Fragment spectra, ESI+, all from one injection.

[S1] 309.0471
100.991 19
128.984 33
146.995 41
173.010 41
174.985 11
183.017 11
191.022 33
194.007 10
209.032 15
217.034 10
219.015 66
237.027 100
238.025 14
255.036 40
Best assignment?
Losses from the precursor: C6H10O5 to 146.995, C6H12O6 to 128.984. Elutes at 21 s.

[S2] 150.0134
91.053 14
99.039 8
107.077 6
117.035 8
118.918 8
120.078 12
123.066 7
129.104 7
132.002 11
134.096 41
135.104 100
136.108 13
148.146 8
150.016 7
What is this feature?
Losses from the precursor: H2O to 132.002. Elutes at 124 s.

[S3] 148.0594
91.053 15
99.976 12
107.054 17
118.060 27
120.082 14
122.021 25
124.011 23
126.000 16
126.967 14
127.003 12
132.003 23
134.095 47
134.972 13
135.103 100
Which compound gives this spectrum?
Unassigned. Elutes at 162 s.

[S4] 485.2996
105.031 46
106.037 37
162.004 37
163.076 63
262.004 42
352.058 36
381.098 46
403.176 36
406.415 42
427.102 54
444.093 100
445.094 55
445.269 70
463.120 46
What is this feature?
Ion formula probably C24H47NaO6P+. This ion alone may not settle the call. Much of the strong signal is not assigned to this ion. Elutes at 574 s.

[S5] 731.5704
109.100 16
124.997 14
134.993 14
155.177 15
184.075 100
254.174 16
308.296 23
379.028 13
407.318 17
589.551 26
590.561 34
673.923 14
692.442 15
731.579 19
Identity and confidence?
Small ions: 155.177 C11H23+. Elutes at 733 s.

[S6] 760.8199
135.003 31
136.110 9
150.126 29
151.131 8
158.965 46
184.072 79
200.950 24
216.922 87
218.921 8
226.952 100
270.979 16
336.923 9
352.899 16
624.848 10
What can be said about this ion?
Probably not a sample metabolite as such: salt cluster ion, C10H10O20ClNa12+. (p = 0.53). Elutes at 871 s.

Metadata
Sample origin: Streptococcus vestibularis
Acquired on: maXis
Run details: material: biofilm extract
Data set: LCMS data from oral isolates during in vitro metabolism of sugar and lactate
